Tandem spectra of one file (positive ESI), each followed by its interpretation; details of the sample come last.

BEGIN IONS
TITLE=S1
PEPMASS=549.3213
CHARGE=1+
85.065 9 C5H9O+
95.086 11 C7H11+
107.086 11 C8H11+
119.086 10 C9H11+
121.101 12 C9H13+
126.022 100 C2H8NO3S+
157.102 11 C12H13+
159.117 9 C12H15+
199.148 10 C15H19+
208.063 17 C7H14NO4S+
209.133 18
211.149 9 C16H19+
225.164 13 C17H21+
227.144 15 C16H19O+
229.160 13 C16H21O+
235.148 14
253.158 16
317.226 39 C16H33N2O2S+
335.237 91
336.240 26
353.248 27
460.251 75 C26H38NO4S+
461.255 27
478.262 79 C26H40NO5S+
479.264 27
496.272 34 C26H42NO6S+
497.273 13
514.285 17 C26H44NO7S+
END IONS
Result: Likely formula C26H45NO8S ([M+NH4]+, ion C26H49N2O8S+). Likely class: Steroids and steroid derivatives. A better scan would help confirm this. RT 2.5 min.

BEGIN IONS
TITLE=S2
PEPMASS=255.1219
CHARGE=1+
59.050 2
71.049 4
85.029 3
95.086 2
105.034 18 C7H5O+
121.028 4 C7H5O2+
123.081 2
141.091 4 C8H13O2+
149.060 100 C9H9O2+
150.063 10
169.086 17 C9H13O3+
179.070 4 C10H11O3+
209.153 3
END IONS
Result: Tentatively 2-[2-(2-hydroxyethoxy)ethoxy]ethyl benzoate, O=C(OCCOCCOCCO)c1ccccc1 (C13H18O5, [M+H]+). Likely class: Benzene and substituted derivatives. RT 2.6 min.
Possible structures for C13H18O5 [M+H]+ (probability): 2-[2-(2-hydroxyethoxy)ethoxy]ethyl benzoate, O=C(OCCOCCOCCO)c1ccccc1 0.62; not listed 0.38

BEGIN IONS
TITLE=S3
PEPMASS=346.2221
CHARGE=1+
59.050 69 C3H7O+
60.045 100
71.049 21 C4H7O+
81.070 20 C6H9+
85.065 15 C5H9O+
93.070 17 C7H9+
95.086 25 C7H11+
97.101 21 C7H13+
99.044 26 C5H7O2+
99.081 15 C6H11O+
107.086 46 C8H11+
123.080 15 C8H11O+
125.060 13 C7H9O2+
125.096 67 C8H13O+
127.075 18 C7H11O2+
130.123 33
142.123 12
143.107 45 C8H15O2+
153.091 18 C9H13O2+
155.107 13 C9H15O2+
160.133 13 C8H18NO2+
184.133 13 C10H18NO2+
211.133 31 C12H19O3+
275.200 14
293.174 13 C17H25O4+
293.211 23
311.184 14 C17H27O5+
328.248 13
END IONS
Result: Ion formula probably C17H32NO6+. RT 2.5 min.

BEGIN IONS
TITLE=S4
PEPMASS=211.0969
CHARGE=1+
57.034 2
71.049 3
81.070 3
93.070 4
95.049 4 C6H7O+
95.086 5 C7H11+
99.044 8 C5H7O2+
99.080 3
100.047 3
100.084 2
105.034 59 C7H5O+
105.070 3
106.037 5
107.086 3
109.065 3
109.101 3
110.105 3
113.023 2
133.101 4 C10H13+
134.104 3
149.060 100 C9H9O2+
150.063 11
151.112 2
153.091 7 C9H13O2+
154.094 4
169.086 4
175.112 2
193.122 3
END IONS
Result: Tentatively 2-(2-Hydroxyethoxy)ethyl benzoate, O=C(OCCOCCO)c1ccccc1 or a related isomer (C11H14O4, [M+H]+). Likely class: Benzene and substituted derivatives. RT 2.6 min.
Possible structures for C11H14O4 [M+H]+ (probability): 2-(2-Hydroxyethoxy)ethyl benzoate, O=C(OCCOCCO)c1ccccc1 0.42; not listed 0.58

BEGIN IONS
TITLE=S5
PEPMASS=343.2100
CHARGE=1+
59.050 100 C3H7O+
71.049 7 C4H7O+
81.070 7 C6H9+
83.049 7 C5H7O+
89.060 8 C4H9O2+
93.070 8 C7H9+
95.049 8 C6H7O+
95.086 10 C7H11+
97.065 7 C6H9O+
99.044 18 C5H7O2+
101.060 12 C5H9O2+
105.034 18 C7H5O+
107.086 9 C8H11+
109.065 11 C7H9O+
111.080 6 C7H11O+
123.080 9 C8H11O+
125.096 11 C8H13O+
127.075 11 C7H11O2+
137.060 6 C8H9O2+
137.096 6 C9H13O+
141.091 6 C8H13O2+
149.096 6 C10H13O+
163.075 31 C10H11O2+
181.049 14 C9H9O4+
183.102 7 C10H15O3+
209.117 6 C12H17O3+
291.196 7
309.169 11 C17H25O5+
END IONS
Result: Ion formula probably C18H31O6+. RT 2.6 min.

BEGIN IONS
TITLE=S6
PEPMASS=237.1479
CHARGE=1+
71.049 20 C4H7O+
81.070 10 C6H9+
93.070 11 C7H9+
95.086 15 C7H11+
99.080 28 C6H11O+
107.086 12 C8H11+
109.065 13 C7H9O+
109.101 8 C8H13+
119.085 8 C9H11+
121.064 7 C8H9O+
121.101 13 C9H13+
123.080 18 C8H11O+
127.112 13 C8H15O+
131.086 9 C10H11+
133.101 8 C10H13+
137.060 10 C8H9O2+
139.075 71 C8H11O2+
149.096 20 C10H13O+
150.091 30
151.075 45 C9H11O2+
159.117 7 C12H15+
161.096 9 C11H13O+
168.102 12
192.138 12
219.137 33 C14H19O2+
220.133 15
220.170 10
237.147 100 precursor
END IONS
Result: Likely formula C14H20O3 ([M+H]+, ion C14H21O3+). RT 2.6 min.

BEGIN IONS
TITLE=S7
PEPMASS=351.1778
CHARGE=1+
99.044 3
109.065 4
125.096 2
235.094 100 C11H16NaO4+
236.097 12
277.104 11 C13H18NaO5+
293.135 23 C14H22NaO5+
294.139 4
333.205 3
351.177 49 precursor
END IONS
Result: Likely formula C17H28O6 ([M+Na]+, ion C17H28NaO6+). RT 2.5 min.

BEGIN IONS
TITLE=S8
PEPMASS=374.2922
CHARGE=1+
59.050 9 C3H7O+
71.049 9 C4H7O+
81.070 10 C6H9+
85.065 10 C5H9O+
93.070 8 C7H9+
95.086 8 C7H11+
97.065 8 C6H9O+
99.044 31 C5H7O2+
107.086 18 C8H11+
109.065 10 C7H9O+
109.101 7 C8H13+
111.080 12 C7H11O+
123.080 12 C8H11O+
125.096 22 C8H13O+
127.112 8 C8H15O+
135.080 8 C9H11O+
141.091 8 C8H13O2+
143.107 14 C8H15O2+
149.096 9 C10H13O+
153.091 13 C9H13O2+
155.106 11 C9H15O2+
183.102 8 C10H15O3+
211.133 15
275.200 14 C18H27O2+
293.211 17 C18H29O3+
311.221 13 C18H31O4+
333.063 100
334.066 17
END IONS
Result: Ion formula probably C20H40NO5+. This spectrum alone may not be enough to confirm it. RT 2.6 min.

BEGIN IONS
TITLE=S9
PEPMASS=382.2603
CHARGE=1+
59.050 4 C3H7O+
71.049 5 C4H7O+
81.070 5 C6H9+
93.070 6 C7H9+
95.049 5 C6H7O+
95.086 5 C7H11+
99.044 20 C5H7O2+
107.085 6 C8H11+
109.065 4 C7H9O+
123.042 31
123.080 6 C8H11O+
125.096 6 C8H13O+
127.111 4 C8H15O+
149.060 4 C9H9O2+
149.096 4 C10H13O+
165.090 6 C10H13O2+
167.068 4
183.101 4 C10H15O3+
215.128 17 C11H19O4+
223.146 5
241.155 6
261.123 4
267.120 8
290.211 34 C18H28NO2+
291.217 6 C15H31O5+
308.222 4 C18H30NO3+
365.195 6
382.260 100 precursor
END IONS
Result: Ion formula probably C21H36NO5+. RT 2.6 min.

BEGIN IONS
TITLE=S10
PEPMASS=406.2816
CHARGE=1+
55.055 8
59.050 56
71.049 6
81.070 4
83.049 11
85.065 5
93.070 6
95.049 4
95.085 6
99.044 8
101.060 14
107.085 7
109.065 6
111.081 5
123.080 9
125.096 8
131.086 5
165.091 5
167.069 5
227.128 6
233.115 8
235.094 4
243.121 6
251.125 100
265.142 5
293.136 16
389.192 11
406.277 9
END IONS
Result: Ion formula probably C20H40NO7+. A better scan would help confirm this. Much of the strong signal is not assigned to this ion. RT 2.6 min.

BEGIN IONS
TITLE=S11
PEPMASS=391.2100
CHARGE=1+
57.070 8 C4H9+
59.050 10 C3H7O+
71.086 12 C5H11+
81.070 5 C6H9+
83.086 6 C6H11+
93.070 5 C7H9+
95.085 5 C7H11+
97.065 5 C6H9O+
99.044 7 C5H7O2+
107.086 5 C8H11+
109.065 5 C7H9O+
111.081 5 C7H11O+
123.080 6 C8H11O+
125.096 8 C8H13O+
137.096 6 C9H13O+
143.070 5 C7H11O3+
149.023 76 C8H5O3+
150.027 7
167.034 8 C8H7O4+
167.069 4 C9H11O3+
167.107 4 C10H15O2+
175.097 4 C8H15O4+
191.082 5
199.097 5 C10H15O4+
213.112 9 C11H17O4+
251.125 4
373.197 10
391.212 100 precursor
END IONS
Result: Likely formula C22H30O6 ([M+H]+, ion C22H31O6+). A better scan would help confirm this. RT 2.6 min.

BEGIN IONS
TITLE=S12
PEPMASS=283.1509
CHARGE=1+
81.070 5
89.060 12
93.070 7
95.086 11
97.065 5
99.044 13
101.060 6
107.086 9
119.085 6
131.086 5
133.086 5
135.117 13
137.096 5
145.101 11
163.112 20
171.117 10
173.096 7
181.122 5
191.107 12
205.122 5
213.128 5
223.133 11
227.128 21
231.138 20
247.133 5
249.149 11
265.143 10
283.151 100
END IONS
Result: Small ions: 171.117 C13H15+, 145.101 C11H13+, 131.086 C10H11+, 119.085 C9H11+, 107.086 C8H11+, 95.086 C7H11+, 93.070 C7H9+, 89.060 C4H9O2+, 81.070 C6H9+. Possible markers: 89.060 (polyethylene glycol unit). RT 2.5 min.

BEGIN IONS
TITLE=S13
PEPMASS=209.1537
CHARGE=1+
71.049 28 C4H7O+
81.070 17 C6H9+
83.049 23 C5H7O+
84.960 31
85.065 9 C5H9O+
93.070 46 C7H9+
95.086 10 C7H11+
99.044 100 C5H7O2+
99.080 80 C6H11O+
105.070 10 C8H9+
107.086 20 C8H11+
109.065 21 C7H9O+
109.101 84 C8H13+
111.080 24 C7H11O+
121.101 11 C9H13+
123.080 12 C8H11O+
127.075 34 C7H11O2+
131.086 9 C10H11+
133.101 42 C10H13+
135.080 12 C9H11O+
143.997 12
149.133 15 C11H17+
151.112 20 C10H15O+
153.091 73 C9H13O2+
154.094 8
173.132 18 C13H17+
191.143 11 C13H19O+
209.153 11 precursor
END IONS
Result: Likely formula C13H20O2 ([M+H]+, ion C13H21O2+). RT 2.6 min.

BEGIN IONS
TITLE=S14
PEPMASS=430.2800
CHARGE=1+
71.049 34 C4H7O+
81.070 28 C6H9+
85.065 24 C5H9O+
93.070 34 C7H9+
95.049 33 C6H7O+
95.086 34 C7H11+
99.044 100 C5H7O2+
107.086 39 C8H11+
109.065 63 C7H9O+
109.101 29 C8H13+
119.086 24 C9H11+
121.101 23 C9H13+
123.080 46 C8H11O+
125.060 26 C7H9O2+
125.096 42 C8H13O+
127.075 47 C7H11O2+
127.111 25 C8H15O+
137.096 27 C9H13O+
149.096 27 C10H13O+
153.091 28 C9H13O2+
155.106 23 C9H15O2+
163.112 22 C11H15O+
165.091 65 C10H13O2+
183.102 62 C10H15O3+
331.190 24 C20H27O4+
349.201 77 C20H29O5+
350.204 25
367.213 43 C20H31O6+
END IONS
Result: Likely formula C22H36O7 ([M+NH4]+, ion C22H40NO7+). A better scan would help confirm this. RT 2.6 min.

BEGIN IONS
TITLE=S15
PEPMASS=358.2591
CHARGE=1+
81.070 16 C6H9+
83.086 9 C6H11+
93.070 12 C7H9+
95.049 9 C6H7O+
95.086 15 C7H11+
99.044 15 C5H7O2+
102.091 100 C5H12NO+
107.086 10 C8H11+
109.065 9 C7H9O+
109.101 10 C8H13+
111.081 11 C7H11O+
121.101 9 C9H13+
123.080 10 C8H11O+
123.117 18 C9H15+
125.060 11 C7H9O2+
125.096 12 C8H13O+
149.096 9 C10H13O+
149.133 14 C11H17+
153.091 15 C9H13O2+
165.091 10 C10H13O2+
167.143 44 C11H19O+
183.102 11 C10H15O3+
195.101 12 C11H15O3+
213.112 16 C11H17O4+
277.179 20 C17H25O3+
295.190 26 C17H27O4+
305.174 9
358.259 52 precursor
END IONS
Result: Ion formula probably C19H36NO5+. A better scan would help confirm this. RT 2.5 min.

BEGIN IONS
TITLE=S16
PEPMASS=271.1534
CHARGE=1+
57.034 9 C3H5O+
67.055 12 C5H7+
69.070 7 C5H9+
81.070 17 C6H9+
83.049 8 C5H7O+
91.054 14 C7H7+
93.070 14 C7H9+
95.086 7 C7H11+
99.044 8 C5H7O2+
99.080 12 C6H11O+
105.070 14 C8H9+
107.086 23 C8H11+
109.065 9 C7H9O+
109.101 37 C8H13+
123.117 9 C9H15+
127.075 37 C7H11O2+
133.101 67 C10H13+
139.075 23 C8H11O2+
149.060 12 C9H9O2+
149.096 8 C10H13O+
151.076 11 C9H11O2+
151.112 45 C10H15O+
169.122 8 C10H17O2+
219.138 15
237.149 100
253.143 15 C14H21O4+
254.248 7
271.153 31 precursor
END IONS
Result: Ion formula probably C14H23O5+. A better scan would help confirm this. RT 2.6 min.

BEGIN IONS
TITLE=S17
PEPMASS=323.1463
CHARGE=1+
71.049 3 C4H7O+
81.070 3 C6H9+
85.065 3 C5H9O+
93.070 4 C7H9+
95.049 3 C6H7O+
95.086 4 C7H11+
97.065 4 C6H9O+
99.044 6 C5H7O2+
107.086 5 C8H11+
109.065 5 C7H9O+
111.081 3 C7H11O+
123.080 5 C8H11O+
125.096 3 C8H13O+
133.101 3 C10H13+
135.081 5 C9H11O+
137.096 3 C9H13O+
141.091 3 C8H13O2+
151.075 3 C9H11O2+
153.091 3 C9H13O2+
153.139 4
165.091 3 C10H13O2+
177.090 3 C11H13O2+
287.164 3
288.196 5
305.174 4
305.219 3
306.205 28
323.146 100 precursor
END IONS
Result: Ion formula probably C15H24NaO6+. RT 2.5 min.

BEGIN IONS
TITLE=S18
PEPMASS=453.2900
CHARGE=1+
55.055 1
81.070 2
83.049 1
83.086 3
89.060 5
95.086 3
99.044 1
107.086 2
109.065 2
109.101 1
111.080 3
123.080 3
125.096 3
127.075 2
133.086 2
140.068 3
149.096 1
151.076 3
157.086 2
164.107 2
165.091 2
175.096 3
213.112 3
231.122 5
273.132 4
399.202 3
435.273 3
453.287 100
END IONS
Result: Small ions: 109.101 C8H13+, 107.086 C8H11+, 95.086 C7H11+, 89.060 C4H9O2+, 83.086 C6H11+, 81.070 C6H9+, 55.055 C4H7+. Possible markers: 89.060 (polyethylene glycol unit). RT 2.5 min.

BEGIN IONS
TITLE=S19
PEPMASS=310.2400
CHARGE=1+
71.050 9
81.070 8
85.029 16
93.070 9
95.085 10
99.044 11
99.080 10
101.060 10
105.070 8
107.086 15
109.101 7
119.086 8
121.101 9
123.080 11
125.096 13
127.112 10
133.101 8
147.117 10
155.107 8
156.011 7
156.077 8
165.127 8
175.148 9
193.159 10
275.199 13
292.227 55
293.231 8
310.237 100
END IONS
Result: Small ions: 109.101 C8H13+, 107.086 C8H11+, 105.070 C8H9+, 95.085 C7H11+, 93.070 C7H9+, 85.029 C4H5O2+, 81.070 C6H9+, 71.050 C4H7O+. RT 2.6 min.

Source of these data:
Sample origin: Homo sapiens
Acquired on: Q Exactive
Run details: extract: ethanol-water (9:1); material: feces; time: day 8; method: C18 reverse phase, positive ESI, Q Exactive
Tags: SEED, untargeted metabolomics, fecal
